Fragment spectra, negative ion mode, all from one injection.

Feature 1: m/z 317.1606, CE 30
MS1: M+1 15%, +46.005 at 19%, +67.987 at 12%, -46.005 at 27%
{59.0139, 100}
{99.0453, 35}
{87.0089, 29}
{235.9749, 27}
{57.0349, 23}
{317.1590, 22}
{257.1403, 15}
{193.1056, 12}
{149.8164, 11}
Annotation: Tentative composition C15H25O7-. Retention time: 1071 s.
Peak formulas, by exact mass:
  317.1590: C15H25O7- precursor
  257.1403: C13H21O5- (loss of C2H4O2)
  99.0453: C5H7O2-
  87.0089: C3H3O3-
  59.0139: C2H3O2-
  57.0349: C3H5O-

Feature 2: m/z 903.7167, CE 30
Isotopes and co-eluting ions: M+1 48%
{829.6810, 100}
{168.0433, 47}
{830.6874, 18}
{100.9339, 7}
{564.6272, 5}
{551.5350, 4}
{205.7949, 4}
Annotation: Tentatively the lipid SM 43:1;O3 (C48H97N2O7P, [M+CH3COO]-). Retention time: 1071 s.
Peak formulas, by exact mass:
  829.6810: C47H94N2O7P- (loss of C3H6O2)
  168.0433: C4H11NO4P-

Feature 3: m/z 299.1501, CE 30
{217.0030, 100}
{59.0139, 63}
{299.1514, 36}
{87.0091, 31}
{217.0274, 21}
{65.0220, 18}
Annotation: Tentative composition C15H23O6-. This ion alone may not settle the call. The spectrum may be mixed. Retention time: 1071 s.

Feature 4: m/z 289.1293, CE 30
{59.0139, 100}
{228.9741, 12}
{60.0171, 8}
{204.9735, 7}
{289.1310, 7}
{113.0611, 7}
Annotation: Tentative composition C13H21O7-. A better scan would help confirm this. The spectrum may be mixed. Retention time: 1071 s.
Peak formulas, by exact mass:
  289.1310: C13H21O7- precursor
  113.0611: C6H9O2-
  59.0139: C2H3O2-

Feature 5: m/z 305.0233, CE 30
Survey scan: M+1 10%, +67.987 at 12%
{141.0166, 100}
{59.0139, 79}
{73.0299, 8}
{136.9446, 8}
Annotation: Reads as salt cluster ion (C8H12O8Na3-). Retention time: 1072 s.

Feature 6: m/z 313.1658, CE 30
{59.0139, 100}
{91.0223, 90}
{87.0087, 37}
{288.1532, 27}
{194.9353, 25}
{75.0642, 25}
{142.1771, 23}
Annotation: Tentative composition C16H25O6-. A better scan would help confirm this. The spectrum may be mixed. Retention time: 1072 s.

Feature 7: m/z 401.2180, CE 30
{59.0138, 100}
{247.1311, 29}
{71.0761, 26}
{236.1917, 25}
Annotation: Tentative composition C20H33O8-. The spectrum may be mixed. Retention time: 1072 s.
Peak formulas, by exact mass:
  59.0138: C2H3O2-

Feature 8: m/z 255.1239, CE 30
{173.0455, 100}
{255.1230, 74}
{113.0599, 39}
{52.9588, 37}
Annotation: Ion formula C13H19O5-; adduct and structure open. A better scan would help confirm this. The spectrum may be mixed. Retention time: 1072 s.
Peak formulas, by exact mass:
  255.1230: C13H19O5- precursor
  173.0455: C7H9O5- (loss of C6H10)
  113.0599: C6H9O2-

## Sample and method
Sample origin: Caenorhabditis elegans
Mass spectrometer: Thermo Orbitrap ID-X Tribrid
Genotype: osm-8(dr170) mutant
Method: negative mode lipidomics, C18
Material: whole worms (day 1 adults)
Medium: NGM plates with OP50, 51 mM NaCl
Time: day 1 adult
This injection: sample source: C.Elegans tissue
Study: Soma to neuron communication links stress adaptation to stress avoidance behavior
